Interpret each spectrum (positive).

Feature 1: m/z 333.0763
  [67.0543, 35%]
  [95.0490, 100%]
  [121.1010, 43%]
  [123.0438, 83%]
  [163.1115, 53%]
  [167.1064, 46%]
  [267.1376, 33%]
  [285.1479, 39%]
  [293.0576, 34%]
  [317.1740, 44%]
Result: Ion formula probably C20H13O5+. This scan alone may not settle the call. Retention time: 4.8 min.

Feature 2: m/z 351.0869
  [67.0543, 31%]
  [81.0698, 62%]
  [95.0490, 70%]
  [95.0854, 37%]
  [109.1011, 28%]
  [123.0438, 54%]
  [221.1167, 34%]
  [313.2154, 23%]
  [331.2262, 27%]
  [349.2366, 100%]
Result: Ion formula probably C20H15O6+. This scan alone may not settle the call. Retention time: 4.8 min.

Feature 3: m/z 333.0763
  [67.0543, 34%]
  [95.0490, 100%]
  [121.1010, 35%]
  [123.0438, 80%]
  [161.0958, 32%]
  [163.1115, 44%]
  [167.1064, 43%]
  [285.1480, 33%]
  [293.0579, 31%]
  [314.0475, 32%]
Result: Ion formula probably C20H13O5+. This scan alone may not settle the call. Retention time: 4.8 min.

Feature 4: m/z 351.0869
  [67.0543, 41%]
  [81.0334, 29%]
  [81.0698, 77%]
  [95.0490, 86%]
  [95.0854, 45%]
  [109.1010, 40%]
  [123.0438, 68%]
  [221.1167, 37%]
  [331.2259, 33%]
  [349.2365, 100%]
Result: Ion formula probably C20H15O6+. This scan alone may not settle the call. Retention time: 4.8 min.

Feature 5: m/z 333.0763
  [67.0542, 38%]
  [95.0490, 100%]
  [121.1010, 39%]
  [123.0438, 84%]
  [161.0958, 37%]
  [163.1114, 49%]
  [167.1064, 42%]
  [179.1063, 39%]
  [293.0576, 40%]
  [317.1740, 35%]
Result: Ion formula probably C20H13O5+. This scan alone may not settle the call. Retention time: 4.8 min.

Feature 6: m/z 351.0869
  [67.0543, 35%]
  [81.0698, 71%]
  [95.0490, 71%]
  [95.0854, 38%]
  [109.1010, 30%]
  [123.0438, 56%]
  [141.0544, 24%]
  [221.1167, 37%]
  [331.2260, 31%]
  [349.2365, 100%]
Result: Ion formula probably C20H15O6+. This scan alone may not settle the call. Retention time: 4.8 min.

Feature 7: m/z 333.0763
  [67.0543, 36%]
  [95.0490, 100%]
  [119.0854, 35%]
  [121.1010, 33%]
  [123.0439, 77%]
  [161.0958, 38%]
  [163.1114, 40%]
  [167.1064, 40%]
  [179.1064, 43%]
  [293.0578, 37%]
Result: Ion formula probably C20H13O5+. This scan alone may not settle the call. Retention time: 4.8 min.

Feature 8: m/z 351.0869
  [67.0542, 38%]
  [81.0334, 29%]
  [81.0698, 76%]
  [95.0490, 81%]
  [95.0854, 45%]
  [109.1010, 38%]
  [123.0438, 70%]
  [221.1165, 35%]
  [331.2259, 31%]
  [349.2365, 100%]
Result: Ion formula probably C20H15O6+. This scan alone may not settle the call. Retention time: 4.8 min.

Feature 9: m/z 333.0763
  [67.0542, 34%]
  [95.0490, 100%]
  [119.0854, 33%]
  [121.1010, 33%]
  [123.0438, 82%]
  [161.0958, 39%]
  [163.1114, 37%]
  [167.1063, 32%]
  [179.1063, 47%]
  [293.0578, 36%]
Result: Ion formula probably C20H13O5+. This scan alone may not settle the call. Retention time: 4.8 min.

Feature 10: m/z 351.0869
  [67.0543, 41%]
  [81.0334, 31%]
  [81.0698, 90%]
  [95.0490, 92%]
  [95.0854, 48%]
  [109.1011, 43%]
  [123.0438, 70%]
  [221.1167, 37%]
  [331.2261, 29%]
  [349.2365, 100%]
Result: Ion formula probably C20H15O6+. This scan alone may not settle the call. Retention time: 4.8 min.

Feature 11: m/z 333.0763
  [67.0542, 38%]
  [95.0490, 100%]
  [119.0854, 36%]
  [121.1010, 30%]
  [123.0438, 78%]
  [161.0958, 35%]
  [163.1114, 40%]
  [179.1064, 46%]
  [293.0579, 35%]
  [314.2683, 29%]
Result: Ion formula probably C20H13O5+. This scan alone may not settle the call. Retention time: 4.8 min.

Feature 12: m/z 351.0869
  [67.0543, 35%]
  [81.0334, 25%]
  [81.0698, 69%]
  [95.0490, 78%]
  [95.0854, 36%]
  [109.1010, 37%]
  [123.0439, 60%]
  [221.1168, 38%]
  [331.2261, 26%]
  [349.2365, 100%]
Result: Ion formula probably C20H15O6+. This scan alone may not settle the call. Retention time: 4.8 min.

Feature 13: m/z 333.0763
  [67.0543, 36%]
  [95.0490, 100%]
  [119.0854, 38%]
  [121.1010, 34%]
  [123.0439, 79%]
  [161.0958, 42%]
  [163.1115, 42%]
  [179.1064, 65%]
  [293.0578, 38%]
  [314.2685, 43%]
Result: Ion formula probably C20H13O5+. This scan alone may not settle the call. Retention time: 4.8 min.

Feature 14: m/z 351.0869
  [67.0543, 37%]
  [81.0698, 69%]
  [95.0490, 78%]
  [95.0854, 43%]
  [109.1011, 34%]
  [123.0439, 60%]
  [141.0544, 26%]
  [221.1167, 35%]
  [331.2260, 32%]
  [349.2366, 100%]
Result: Ion formula probably C20H15O6+. This scan alone may not settle the call. Retention time: 4.8 min.

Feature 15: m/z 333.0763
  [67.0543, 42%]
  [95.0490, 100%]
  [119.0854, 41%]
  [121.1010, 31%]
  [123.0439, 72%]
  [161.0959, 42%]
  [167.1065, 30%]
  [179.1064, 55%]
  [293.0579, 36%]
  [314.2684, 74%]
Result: Ion formula probably C20H13O5+. This scan alone may not settle the call. Retention time: 4.8 min.

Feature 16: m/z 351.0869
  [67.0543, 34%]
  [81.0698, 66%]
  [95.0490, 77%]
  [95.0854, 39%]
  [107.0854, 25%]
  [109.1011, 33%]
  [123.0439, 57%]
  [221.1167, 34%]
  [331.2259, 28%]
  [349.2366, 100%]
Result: Ion formula probably C20H15O6+. This scan alone may not settle the call. Retention time: 4.8 min.

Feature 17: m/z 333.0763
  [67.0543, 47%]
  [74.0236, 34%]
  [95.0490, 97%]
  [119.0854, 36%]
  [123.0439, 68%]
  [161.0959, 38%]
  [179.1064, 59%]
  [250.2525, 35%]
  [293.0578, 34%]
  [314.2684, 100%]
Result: Ion formula probably C20H13O5+. This scan alone may not settle the call. Retention time: 4.8 min.

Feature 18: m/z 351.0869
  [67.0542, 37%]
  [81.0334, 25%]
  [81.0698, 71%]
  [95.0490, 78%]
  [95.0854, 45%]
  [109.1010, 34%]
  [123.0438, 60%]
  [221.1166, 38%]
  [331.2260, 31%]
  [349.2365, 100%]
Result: Ion formula probably C20H15O6+. This scan alone may not settle the call. Retention time: 4.8 min.

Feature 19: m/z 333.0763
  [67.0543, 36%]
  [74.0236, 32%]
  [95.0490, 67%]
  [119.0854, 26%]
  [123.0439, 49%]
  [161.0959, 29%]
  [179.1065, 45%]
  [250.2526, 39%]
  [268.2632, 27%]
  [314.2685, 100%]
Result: Ion formula probably C20H13O5+. This scan alone may not settle the call. Some main peaks are unassigned, so the spectrum may be mixed. Retention time: 4.8 min.

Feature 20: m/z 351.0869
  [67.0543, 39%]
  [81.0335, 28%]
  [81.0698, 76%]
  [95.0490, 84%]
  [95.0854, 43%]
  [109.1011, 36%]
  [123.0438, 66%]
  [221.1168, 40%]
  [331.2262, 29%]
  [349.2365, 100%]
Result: Ion formula probably C20H15O6+. This scan alone may not settle the call. Retention time: 4.8 min.

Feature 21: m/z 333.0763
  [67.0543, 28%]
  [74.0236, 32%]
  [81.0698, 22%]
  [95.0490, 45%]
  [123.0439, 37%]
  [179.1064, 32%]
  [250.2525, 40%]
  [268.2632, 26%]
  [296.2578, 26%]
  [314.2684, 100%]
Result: Ion formula probably C20H13O5+. This scan alone may not settle the call. Some main peaks are unassigned, so the spectrum may be mixed. Retention time: 4.8 min.

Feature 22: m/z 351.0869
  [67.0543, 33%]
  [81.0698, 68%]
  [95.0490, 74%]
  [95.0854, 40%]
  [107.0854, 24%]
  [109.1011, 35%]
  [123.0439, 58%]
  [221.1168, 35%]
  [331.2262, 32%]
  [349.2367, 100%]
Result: Ion formula probably C20H15O6+. This scan alone may not settle the call. Retention time: 4.8 min.

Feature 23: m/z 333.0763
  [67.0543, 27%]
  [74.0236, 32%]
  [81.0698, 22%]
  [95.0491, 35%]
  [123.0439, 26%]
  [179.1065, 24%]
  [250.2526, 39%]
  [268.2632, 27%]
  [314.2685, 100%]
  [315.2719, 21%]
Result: Ion formula probably C20H13O5+. This scan alone may not settle the call. Some main peaks are unassigned, so the spectrum may be mixed. Retention time: 4.9 min.

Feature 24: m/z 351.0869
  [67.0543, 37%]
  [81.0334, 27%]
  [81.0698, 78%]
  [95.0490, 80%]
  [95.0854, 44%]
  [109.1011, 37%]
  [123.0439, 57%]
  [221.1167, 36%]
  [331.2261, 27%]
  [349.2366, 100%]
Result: Ion formula probably C20H15O6+. This scan alone may not settle the call. Retention time: 4.9 min.

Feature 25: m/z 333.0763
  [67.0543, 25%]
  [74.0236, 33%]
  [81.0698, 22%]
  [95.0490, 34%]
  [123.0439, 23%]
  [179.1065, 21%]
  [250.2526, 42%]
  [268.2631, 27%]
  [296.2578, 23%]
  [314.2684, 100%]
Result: Ion formula probably C20H13O5+. This scan alone may not settle the call. Some main peaks are unassigned, so the spectrum may be mixed. Retention time: 4.9 min.

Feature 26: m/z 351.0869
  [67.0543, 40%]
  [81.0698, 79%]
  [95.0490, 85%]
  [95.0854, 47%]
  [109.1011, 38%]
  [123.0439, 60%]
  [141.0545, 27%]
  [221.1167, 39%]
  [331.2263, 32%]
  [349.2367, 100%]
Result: Ion formula probably C20H15O6+. This scan alone may not settle the call. Retention time: 4.9 min.

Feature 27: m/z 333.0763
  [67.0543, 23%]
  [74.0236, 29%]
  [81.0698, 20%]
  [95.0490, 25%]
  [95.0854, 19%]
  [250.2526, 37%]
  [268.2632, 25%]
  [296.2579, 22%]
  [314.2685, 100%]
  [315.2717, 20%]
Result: Ion formula probably C20H13O5+. This scan alone may not settle the call. Some main peaks are unassigned, so the spectrum may be mixed. Retention time: 4.9 min.

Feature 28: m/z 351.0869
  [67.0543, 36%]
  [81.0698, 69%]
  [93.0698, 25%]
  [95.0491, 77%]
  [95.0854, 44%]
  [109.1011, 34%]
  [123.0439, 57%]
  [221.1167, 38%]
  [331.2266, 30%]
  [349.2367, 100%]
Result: Ion formula probably C20H15O6+. This scan alone may not settle the call. Retention time: 4.9 min.

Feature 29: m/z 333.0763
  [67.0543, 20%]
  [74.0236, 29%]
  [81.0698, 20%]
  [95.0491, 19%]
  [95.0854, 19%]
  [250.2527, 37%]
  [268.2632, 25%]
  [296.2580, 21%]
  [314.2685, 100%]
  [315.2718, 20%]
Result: Ion formula probably C20H13O5+. This scan alone may not settle the call. Some main peaks are unassigned, so the spectrum may be mixed. Retention time: 4.9 min.

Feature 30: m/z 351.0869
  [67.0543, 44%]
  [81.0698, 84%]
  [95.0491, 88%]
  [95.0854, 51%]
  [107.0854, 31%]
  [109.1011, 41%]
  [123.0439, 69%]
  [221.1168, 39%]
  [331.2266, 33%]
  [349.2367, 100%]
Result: Ion formula probably C20H15O6+. This scan alone may not settle the call. Retention time: 4.9 min.

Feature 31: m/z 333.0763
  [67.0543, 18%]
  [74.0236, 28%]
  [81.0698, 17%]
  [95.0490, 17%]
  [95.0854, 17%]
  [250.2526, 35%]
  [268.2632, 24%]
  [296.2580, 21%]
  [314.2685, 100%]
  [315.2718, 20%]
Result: Ion formula probably C20H13O5+. This scan alone may not settle the call. Some main peaks are unassigned, so the spectrum may be mixed. Retention time: 4.9 min.

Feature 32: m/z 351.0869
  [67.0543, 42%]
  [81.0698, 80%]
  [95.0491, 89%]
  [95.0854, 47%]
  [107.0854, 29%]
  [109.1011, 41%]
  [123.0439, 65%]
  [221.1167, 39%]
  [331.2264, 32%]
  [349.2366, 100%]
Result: Ion formula probably C20H15O6+. This scan alone may not settle the call. Retention time: 4.9 min.

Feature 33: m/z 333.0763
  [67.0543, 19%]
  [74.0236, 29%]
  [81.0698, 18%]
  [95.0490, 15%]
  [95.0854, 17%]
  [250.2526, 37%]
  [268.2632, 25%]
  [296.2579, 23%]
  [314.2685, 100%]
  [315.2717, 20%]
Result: Ion formula probably C20H13O5+. This scan alone may not settle the call. Some main peaks are unassigned, so the spectrum may be mixed. Retention time: 4.9 min.

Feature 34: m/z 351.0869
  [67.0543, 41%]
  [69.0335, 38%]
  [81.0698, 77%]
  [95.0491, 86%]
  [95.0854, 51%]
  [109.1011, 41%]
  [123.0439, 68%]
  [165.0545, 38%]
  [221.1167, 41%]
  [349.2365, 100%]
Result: Ion formula probably C20H15O6+. This scan alone may not settle the call. Retention time: 4.9 min.

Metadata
Mass spectrometer: Q Exactive
Method: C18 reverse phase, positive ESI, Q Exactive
Run type: pooled QC
Data set: Chemical and Genetic Fungal Diversity
Tags: LCMS, ALTERNARIA
